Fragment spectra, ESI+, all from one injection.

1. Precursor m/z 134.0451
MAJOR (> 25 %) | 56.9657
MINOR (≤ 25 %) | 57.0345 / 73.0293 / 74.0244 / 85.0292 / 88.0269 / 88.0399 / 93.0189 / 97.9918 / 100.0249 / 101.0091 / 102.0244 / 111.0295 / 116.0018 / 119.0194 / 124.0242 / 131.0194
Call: Tentative composition C4H8NO4+. This spectrum alone may not be enough to confirm it. Some main peaks are unassigned, so the spectrum may be mixed. Collision energy 27.5.

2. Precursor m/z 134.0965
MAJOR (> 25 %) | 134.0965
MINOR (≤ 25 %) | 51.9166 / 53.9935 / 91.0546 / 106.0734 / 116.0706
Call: Tentative composition C9H12N+. Collision energy 27.5.

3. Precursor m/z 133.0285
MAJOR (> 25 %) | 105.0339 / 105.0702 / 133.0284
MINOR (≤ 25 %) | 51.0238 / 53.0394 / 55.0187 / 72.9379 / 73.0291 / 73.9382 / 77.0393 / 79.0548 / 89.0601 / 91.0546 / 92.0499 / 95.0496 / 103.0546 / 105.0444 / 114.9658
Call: Tentative composition C8H5O2+. This spectrum alone may not be enough to confirm it. Collision energy 27.5.

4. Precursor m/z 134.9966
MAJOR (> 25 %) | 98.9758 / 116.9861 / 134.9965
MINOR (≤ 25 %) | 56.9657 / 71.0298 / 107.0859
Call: Likely inorganic or metal-containing ion. Collision energy 27.5.

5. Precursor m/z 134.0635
MAJOR (> 25 %) | 134.0634 [precursor]
MINOR (≤ 25 %) | 56.0504 [C3H6N+ loss of C2H6OS] / 56.9657 / 59.9911 [CH2NS+ loss of C4H10O] / 74.9383 / 78.0014 [CH4NOS+ loss of C4H8] / 88.0221 [C3H6NS+ loss of C2H6O] / 92.9486 / 97.9916 / 105.0246 / 106.0325 [C3H8NOS+ loss of C2H4] / 106.0658 / 106.0735 / 115.9644 / 116.0531 [C5H10NS+ loss of H2O]
Call: Tentative composition C5H12NOS+. This spectrum alone may not be enough to confirm it. Collision energy 27.5.

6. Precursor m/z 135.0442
MAJOR (> 25 %) | 89.0391 [C7H5+ loss of CH2O2] / 117.0337 [C8H5O+ loss of H2O] / 135.0441 [precursor]
MINOR (≤ 25 %) | 63.0237 / 79.0549 [C6H7+ loss of C2O2] / 93.0702 / 95.0496 / 98.9758 / 107.0495 [C7H7O+ loss of CO] / 107.0859 / 116.9857
Call: Ion C8H7O2+, likely [M+H]+ of C8H6O2; structure open. Collision energy 27.5.

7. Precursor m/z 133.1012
MAJOR (> 25 %) | 105.0703 [C8H9+ loss of C2H4] / 133.1013 [precursor]
MINOR (≤ 25 %) | 56.0503 / 79.0549 / 89.0025 / 90.0012 / 91.0549 [C7H7+ loss of C3H6] / 92.0499 / 93.0703 [C7H9+ loss of C3H4] / 99.0065 / 101.0119 / 105.0452 / 110.0605 / 117.0702 / 118.0779 / 131.0856
Call: Tentative composition C10H13+. This spectrum alone may not be enough to confirm it. Collision energy 27.5.

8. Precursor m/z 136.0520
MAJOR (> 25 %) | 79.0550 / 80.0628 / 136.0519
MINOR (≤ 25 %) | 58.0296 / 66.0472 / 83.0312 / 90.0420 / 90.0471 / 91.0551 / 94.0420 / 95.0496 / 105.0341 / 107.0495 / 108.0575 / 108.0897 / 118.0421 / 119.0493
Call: Mass differences fit H2O to 118.0421, CO to 108.0575. Low-mass fragments fit 107.0495 C7H7O+, 95.0496 C6H7O+. Collision energy 27.5.

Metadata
Species named by the depositors: Taxus wallichiana var. chinensis
Mass spectrometer: Q Exactive
Data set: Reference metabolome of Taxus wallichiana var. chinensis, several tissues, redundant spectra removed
